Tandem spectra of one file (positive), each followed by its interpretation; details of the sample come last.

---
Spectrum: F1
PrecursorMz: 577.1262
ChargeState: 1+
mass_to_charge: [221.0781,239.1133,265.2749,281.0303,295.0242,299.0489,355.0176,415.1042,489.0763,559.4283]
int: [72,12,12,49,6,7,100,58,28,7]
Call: Reads as siloxane background ion. A better scan would help confirm this. (p = 0.93). Retention time: 20.6 min.

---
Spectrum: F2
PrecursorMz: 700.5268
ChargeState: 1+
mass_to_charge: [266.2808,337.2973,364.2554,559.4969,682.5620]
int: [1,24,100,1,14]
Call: Composition C39H75NO7P+; not identified further. A better scan would help confirm this. Retention time: 20.6 min.

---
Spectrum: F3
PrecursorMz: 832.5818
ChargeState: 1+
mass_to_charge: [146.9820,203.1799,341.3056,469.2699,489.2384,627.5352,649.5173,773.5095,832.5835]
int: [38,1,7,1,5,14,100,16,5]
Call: A weak lead: PC 38:4, C46H84NO8P, [M+Na]+. (p = 0.50). Retention time: 20.8 min.
Assigned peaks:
- 146.9820 = C2H5NaO4P+
- 341.3056 = C21H41O3+
- 489.2384 = C25H39NaO6P+
- 627.5352 = C41H71O4+
- 773.5095 = C43H75NaO8P+ (C3H9N lost)
- 832.5835 = C46H84NNaO8P+ precursor

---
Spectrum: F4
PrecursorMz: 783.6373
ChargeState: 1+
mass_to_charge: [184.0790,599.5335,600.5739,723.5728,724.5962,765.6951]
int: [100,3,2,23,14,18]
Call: Ion formula probably C45H88N2O6P+. A better scan would help confirm this. Some main peaks are unassigned, so the spectrum may be mixed. Retention time: 20.8 min.

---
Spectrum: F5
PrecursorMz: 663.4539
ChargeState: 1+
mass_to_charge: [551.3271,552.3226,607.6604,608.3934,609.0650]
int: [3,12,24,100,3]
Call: Composition C42H64O4P+; not identified further. A better scan would help confirm this. Retention time: 21.2 min.

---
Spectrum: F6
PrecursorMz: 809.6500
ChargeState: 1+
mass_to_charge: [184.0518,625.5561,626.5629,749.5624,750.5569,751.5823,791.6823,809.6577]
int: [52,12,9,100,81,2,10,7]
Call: Ion formula probably C47H90N2O6P+. A better scan would help confirm this. Some main peaks are unassigned, so the spectrum may be mixed. Retention time: 21.3 min.

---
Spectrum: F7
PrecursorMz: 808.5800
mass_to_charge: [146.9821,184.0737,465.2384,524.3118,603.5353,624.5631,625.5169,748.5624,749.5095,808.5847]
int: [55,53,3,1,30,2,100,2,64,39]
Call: Ion formula probably C44H84NNaO8P+. (p = 0.77). Retention time: 21.3 min.
Assigned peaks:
- 146.9821 = C2H5NaO4P+
- 603.5353 = C39H71O4+
- 749.5095 = C41H75NaO8P+ (C3H9N lost)
- 808.5847 = C44H84NNaO8P+ precursor

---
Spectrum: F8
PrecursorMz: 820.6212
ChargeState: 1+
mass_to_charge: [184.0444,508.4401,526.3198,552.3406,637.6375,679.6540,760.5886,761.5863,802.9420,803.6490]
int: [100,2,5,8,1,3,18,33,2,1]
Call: Ion formula probably C48H87NO7P+. A better scan would help confirm this. Retention time: 21.6 min.

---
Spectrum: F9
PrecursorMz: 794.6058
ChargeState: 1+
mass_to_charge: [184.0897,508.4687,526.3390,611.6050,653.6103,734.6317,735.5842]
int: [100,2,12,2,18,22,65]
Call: Ion formula probably C46H85NO7P+. Retention time: 21.7 min.

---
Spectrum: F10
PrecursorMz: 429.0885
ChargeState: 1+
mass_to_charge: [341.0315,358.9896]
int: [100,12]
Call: Reads as siloxane background ion. A better scan would help confirm this. (p = 0.93). Retention time: 21.8 min.

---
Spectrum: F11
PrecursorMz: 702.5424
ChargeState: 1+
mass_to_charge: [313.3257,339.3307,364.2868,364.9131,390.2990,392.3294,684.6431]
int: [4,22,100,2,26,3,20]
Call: Ion formula probably C39H77NO7P+. A better scan would help confirm this. Retention time: 21.8 min.

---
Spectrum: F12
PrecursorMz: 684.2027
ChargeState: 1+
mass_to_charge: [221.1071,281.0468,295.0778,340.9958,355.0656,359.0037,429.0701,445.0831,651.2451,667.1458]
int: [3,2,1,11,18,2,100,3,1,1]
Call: Reads as siloxane background ion. A better scan would help confirm this. (p = 0.93). Retention time: 21.9 min.

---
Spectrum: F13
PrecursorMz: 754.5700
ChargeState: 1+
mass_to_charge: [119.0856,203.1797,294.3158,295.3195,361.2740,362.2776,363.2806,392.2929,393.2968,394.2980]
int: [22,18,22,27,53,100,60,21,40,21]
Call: Small ions: 119.0856 C9H11+. Retention time: 21.9 min.

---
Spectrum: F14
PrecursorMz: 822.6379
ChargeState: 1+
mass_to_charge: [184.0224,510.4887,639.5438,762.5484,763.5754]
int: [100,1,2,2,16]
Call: Ion formula probably C48H89NO7P+. A better scan would help confirm this. Retention time: 21.9 min.

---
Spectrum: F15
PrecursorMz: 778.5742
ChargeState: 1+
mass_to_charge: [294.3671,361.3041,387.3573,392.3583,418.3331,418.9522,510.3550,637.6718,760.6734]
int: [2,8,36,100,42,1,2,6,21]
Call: Ion formula probably C45H81NO7P+. A better scan would help confirm this. Retention time: 22.0 min.

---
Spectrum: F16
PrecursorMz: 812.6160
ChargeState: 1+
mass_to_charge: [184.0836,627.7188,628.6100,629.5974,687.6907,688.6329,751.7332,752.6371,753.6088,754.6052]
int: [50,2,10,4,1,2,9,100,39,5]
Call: Ion formula probably C46H87NO8P+. Retention time: 22.0 min.

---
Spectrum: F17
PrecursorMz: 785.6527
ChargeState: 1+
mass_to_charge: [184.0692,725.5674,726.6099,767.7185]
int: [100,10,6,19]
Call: Composition C45H90N2O6P+; not identified further. Retention time: 22.0 min.

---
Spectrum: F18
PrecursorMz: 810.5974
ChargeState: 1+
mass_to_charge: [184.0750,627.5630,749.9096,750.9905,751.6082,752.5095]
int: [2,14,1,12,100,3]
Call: Ion formula probably C46H85NO8P+. A better scan would help confirm this. Retention time: 22.0 min.

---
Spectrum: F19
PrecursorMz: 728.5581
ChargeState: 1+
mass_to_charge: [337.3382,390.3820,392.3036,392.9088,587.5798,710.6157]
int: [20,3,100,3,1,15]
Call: Composition C41H79NO7P+; not identified further. A better scan would help confirm this. Retention time: 22.1 min.

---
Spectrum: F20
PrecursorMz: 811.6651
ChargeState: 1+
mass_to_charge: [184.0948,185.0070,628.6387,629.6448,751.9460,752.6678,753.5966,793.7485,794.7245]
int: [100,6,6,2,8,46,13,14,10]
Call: Ion formula probably C47H92N2O6P+. A better scan would help confirm this. Retention time: 22.2 min.

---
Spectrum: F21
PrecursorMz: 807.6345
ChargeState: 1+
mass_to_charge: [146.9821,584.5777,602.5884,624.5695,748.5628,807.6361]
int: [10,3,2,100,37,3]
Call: A weak lead: SM 40:2;O2, C45H89N2O6P, [M+Na]+. (p = 0.51). Retention time: 22.3 min.
Assigned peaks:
- 146.9821 = C2H5NaO4P+
- 748.5628 = C42H80NNaO6P+ (C3H9N lost)
- 807.6361 = C45H89N2NaO6P+ precursor

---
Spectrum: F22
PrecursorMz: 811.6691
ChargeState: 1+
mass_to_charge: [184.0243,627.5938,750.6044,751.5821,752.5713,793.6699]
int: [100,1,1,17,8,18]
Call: Ion formula probably C47H92N2O6P+. A better scan would help confirm this. Retention time: 22.5 min.

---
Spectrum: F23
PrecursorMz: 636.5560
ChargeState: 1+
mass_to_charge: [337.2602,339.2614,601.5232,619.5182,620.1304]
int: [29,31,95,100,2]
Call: Ion formula probably C39H74NO5+. Retention time: 22.5 min.

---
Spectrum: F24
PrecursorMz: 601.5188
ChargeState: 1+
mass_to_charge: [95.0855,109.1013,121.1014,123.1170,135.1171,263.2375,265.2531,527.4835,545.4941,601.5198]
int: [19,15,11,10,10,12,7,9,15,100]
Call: Ion formula probably C39H69O4+. (p = 0.85). Retention time: 22.5 min.
Assigned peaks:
- 95.0855 = C7H11+
- 109.1013 = C8H13+
- 121.1014 = C9H13+
- 123.1170 = C9H15+
- 135.1171 = C10H15+
- 263.2375 = C18H31O+
- 265.2531 = C18H33O+
- 527.4835 = C36H63O2+ (C3H6O2 lost)
- 545.4941 = C36H65O3+ (C3H4O lost)
- 601.5198 = C39H69O4+ precursor

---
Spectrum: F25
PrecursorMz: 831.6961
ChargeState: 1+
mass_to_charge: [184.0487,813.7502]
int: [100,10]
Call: Ion C47H96N2O7P+, likely [M+H]+ of C47H95N2O7P; structure open. A better scan would help confirm this. (p = 0.73). Retention time: 22.6 min.

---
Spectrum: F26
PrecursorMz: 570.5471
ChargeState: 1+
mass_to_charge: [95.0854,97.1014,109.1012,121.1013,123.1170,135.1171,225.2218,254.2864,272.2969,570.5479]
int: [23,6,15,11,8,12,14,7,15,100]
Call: Ion formula probably C35H72NO4+. A better scan would help confirm this. (p = 0.70). Retention time: 22.7 min.
Assigned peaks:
- 95.0854 = C7H11+
- 97.1014 = C7H13+
- 109.1012 = C8H13+
- 121.1013 = C9H13+
- 123.1170 = C9H15+
- 135.1171 = C10H15+
- 225.2218 = C15H29O+
- 570.5479 = C35H72NO4+ precursor

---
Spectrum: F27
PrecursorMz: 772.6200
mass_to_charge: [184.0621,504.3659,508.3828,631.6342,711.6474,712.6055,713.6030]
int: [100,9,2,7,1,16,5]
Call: Ion formula probably C44H87NO7P+. A better scan would help confirm this. Retention time: 22.8 min.

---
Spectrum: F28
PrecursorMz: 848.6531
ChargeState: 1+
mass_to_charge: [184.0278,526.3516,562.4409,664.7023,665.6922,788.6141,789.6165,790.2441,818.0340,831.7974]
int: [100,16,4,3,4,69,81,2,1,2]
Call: Composition C50H91NO7P+; not identified further. A better scan would help confirm this. (p = 0.97). Retention time: 22.8 min.
Assigned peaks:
- 184.0278 = C8H9O3P+•
- 789.6165 = C48H86O6P+ (C2H5NO lost)

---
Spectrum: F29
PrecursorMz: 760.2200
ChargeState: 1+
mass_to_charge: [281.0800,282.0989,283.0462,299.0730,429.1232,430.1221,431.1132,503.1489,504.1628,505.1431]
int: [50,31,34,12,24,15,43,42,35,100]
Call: Reads as siloxane background ion. A better scan would help confirm this. (p = 0.93). Retention time: 22.9 min.

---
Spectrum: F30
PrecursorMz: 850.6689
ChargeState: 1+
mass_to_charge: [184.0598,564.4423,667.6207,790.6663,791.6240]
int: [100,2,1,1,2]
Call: A weak lead: PC 42:3, C50H94NO8P, [M+H-H2O]+. A better scan would help confirm this. (p = 0.70). Retention time: 22.9 min.
Assigned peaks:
- 184.0598 = C8H10NO4+

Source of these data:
Species: Homo sapiens
Mass spectrometer: LTQ Velos ETD
Material: blood plasma
Method: LC-MS/MS lipidomics positive mode
Clinical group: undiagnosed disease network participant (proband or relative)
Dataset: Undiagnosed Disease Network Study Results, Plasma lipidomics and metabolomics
